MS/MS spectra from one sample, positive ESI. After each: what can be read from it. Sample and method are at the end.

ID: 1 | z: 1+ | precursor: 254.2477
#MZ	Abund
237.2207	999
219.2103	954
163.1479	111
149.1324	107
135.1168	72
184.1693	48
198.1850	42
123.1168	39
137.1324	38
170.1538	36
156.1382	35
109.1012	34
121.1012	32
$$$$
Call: No confident match or formula. Retention time: 18.5 min.

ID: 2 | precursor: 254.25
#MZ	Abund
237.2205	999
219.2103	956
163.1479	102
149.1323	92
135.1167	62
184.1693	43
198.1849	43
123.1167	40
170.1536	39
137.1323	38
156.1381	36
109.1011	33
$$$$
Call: Unassigned. Retention time: 18.6 min.

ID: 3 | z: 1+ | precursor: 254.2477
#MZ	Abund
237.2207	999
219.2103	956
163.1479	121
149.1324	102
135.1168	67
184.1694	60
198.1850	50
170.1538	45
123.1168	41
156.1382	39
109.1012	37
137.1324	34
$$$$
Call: No annotation. Retention time: 18.7 min.

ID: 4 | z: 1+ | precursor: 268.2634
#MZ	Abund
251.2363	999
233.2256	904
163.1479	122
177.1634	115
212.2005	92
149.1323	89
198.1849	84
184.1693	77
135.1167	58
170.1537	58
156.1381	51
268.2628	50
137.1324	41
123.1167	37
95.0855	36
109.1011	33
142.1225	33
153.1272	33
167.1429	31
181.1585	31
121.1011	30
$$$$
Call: By mass alone: 170.1537 C10H20NO+, 156.1381 C9H18NO+. Retention time: 19.3 min.

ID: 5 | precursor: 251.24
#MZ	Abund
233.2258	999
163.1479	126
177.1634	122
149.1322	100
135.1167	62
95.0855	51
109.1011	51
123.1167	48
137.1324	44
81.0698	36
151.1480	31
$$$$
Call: No confident match or formula. Retention time: 19.3 min.

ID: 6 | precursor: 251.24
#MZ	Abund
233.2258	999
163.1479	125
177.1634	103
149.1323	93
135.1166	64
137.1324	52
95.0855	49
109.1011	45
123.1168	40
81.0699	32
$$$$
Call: No annotation. Retention time: 19.4 min.

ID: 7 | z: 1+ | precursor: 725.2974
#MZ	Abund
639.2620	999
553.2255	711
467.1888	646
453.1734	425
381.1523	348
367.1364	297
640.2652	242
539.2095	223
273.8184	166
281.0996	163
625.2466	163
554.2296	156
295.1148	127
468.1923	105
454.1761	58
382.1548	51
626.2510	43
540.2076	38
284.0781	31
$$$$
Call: Not annotated. Retention time: 19.8 min.

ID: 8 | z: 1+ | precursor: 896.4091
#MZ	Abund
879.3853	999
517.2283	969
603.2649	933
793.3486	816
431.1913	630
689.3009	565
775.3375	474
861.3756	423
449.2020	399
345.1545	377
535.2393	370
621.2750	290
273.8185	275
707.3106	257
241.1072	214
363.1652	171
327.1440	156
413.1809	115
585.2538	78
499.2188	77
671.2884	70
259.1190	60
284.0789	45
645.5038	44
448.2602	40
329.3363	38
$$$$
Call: No annotation. Retention time: 20.0 min.

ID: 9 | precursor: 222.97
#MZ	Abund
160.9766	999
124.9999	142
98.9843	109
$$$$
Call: Probably not a sample metabolite as such: calcium adduct ion, CaC8H6NO2Cl+. Retention time: 20.5 min.

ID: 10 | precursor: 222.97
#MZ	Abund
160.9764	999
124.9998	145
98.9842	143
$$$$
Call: Probably not a sample metabolite as such: calcium adduct ion, CaC8H6NO2Cl+. Retention time: 20.5 min.

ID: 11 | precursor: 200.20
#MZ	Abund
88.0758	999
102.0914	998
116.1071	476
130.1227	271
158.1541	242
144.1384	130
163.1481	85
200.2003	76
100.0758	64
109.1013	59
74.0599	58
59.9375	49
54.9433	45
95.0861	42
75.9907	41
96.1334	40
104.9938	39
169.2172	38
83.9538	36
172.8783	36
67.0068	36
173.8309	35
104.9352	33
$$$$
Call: By mass alone: 116.1071 C6H14NO+, 102.0914 C5H12NO+, 88.0758 C4H10NO+. Retention time: 21.1 min.

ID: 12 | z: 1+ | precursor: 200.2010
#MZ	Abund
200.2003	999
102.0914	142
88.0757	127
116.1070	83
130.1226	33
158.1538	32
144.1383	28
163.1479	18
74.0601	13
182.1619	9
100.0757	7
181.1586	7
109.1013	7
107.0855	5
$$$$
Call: By mass alone: 116.1070 C6H14NO+, 102.0914 C5H12NO+, 88.0757 C4H10NO+. Retention time: 21.2 min.

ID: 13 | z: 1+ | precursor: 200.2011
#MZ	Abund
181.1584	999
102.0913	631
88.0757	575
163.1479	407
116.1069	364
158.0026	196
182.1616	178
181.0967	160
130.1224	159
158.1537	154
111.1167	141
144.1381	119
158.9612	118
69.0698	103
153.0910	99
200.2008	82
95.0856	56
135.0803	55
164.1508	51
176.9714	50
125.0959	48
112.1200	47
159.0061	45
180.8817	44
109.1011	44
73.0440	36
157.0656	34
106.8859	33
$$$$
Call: By mass alone: 116.1069 C6H14NO+, 102.0913 C5H12NO+, 88.0757 C4H10NO+. Retention time: 21.2 min.

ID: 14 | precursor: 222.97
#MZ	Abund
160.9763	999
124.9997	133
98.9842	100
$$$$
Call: Probably not a sample metabolite as such: calcium adduct ion, CaC8H6NO2Cl+. Retention time: 22.2 min.

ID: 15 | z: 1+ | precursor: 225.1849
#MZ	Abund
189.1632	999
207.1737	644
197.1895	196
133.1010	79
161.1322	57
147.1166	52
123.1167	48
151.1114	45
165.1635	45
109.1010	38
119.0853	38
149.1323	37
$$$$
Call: Unknown. Retention time: 22.4 min.

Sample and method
Study organism: Bacteria
Acquired on: LTQ Orbitrap
Sample: strain: isolate KP130; medium: ISP-2 broth with sea salt; method: LTQ Orbitrap positive mode; material: fermentation extract (cells and resin, ethyl acetate)
Title: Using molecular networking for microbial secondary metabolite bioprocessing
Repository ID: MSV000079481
